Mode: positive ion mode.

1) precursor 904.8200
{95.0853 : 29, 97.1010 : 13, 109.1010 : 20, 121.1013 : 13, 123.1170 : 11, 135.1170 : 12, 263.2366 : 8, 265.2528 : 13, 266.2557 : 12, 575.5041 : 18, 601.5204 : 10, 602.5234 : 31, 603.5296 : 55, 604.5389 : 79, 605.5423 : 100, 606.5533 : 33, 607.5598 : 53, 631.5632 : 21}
Ion formula C57H108NO6+; adduct and structure open. What was isolated is the M+2 isotope of that ion. Retention 28.2 min.

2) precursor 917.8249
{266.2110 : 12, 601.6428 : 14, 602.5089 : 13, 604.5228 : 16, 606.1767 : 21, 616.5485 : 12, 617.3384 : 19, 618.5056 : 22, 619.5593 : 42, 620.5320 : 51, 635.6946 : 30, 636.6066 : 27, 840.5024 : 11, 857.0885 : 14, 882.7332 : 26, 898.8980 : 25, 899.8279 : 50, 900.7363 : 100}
Tentative composition C57H109N2O6+. This scan alone may not settle the call. Retention 28.1 min.

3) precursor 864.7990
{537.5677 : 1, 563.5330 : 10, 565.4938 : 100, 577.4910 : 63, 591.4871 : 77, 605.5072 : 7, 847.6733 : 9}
Ion formula C54H106NO6+; adduct and structure open. This scan alone may not settle the call. Much of the strong signal is not assigned to this ion. Retention 28.2 min.

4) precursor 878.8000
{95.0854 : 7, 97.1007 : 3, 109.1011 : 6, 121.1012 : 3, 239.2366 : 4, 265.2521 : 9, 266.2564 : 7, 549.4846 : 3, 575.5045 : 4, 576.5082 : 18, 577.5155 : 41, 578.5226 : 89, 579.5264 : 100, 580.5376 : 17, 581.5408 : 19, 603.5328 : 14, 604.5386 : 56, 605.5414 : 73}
Low-mass fragments fit 109.1011 C8H13+, 95.0854 C7H11+. No confident formula. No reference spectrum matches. Retention 28.2 min.

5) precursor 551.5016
{123.0436 : 17 (C7H7O2+), 125.0245 : 5, 137.0510 : 11, 139.0802 : 3, 151.1288 : 8, 165.0618 : 7, 193.2247 : 2, 211.2430 : 8, 221.1944 : 11, 239.1641 : 100 (C14H23O3+), 239.8900 : 2, 249.2605 : 2, 257.3022 : 2, 267.2718 : 6, 295.2239 : 3, 297.2582 : 2, 313.1873 : 2, 495.2113 : 6}
Ion formula C35H67O4+; adduct and structure open. This scan alone may not settle the call. Retention 28.1 min.

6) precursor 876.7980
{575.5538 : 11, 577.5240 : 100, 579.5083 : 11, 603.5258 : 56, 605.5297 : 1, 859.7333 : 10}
Tentative composition C55H106NO6+. Retention 28.1 min.

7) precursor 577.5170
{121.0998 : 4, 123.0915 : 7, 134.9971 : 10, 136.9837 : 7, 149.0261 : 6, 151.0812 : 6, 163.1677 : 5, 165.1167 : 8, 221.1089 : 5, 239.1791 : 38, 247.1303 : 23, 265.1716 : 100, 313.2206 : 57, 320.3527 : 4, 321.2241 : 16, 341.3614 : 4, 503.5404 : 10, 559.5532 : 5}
Tentative composition C37H69O4+. This scan alone may not settle the call. Much of the strong signal is not assigned to this ion. Retention 28.2 min.

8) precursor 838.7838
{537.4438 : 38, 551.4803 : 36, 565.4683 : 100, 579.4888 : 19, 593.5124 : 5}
Ion formula C52H104NO6+; adduct and structure open. Much of the strong signal is not assigned to this ion. Retention 28.2 min.

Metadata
Source: Homo sapiens
Instrument: LTQ Velos ETD
Method: LC-MS/MS lipidomics, positive mode
Clinical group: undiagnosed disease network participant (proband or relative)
Material: blood plasma
Data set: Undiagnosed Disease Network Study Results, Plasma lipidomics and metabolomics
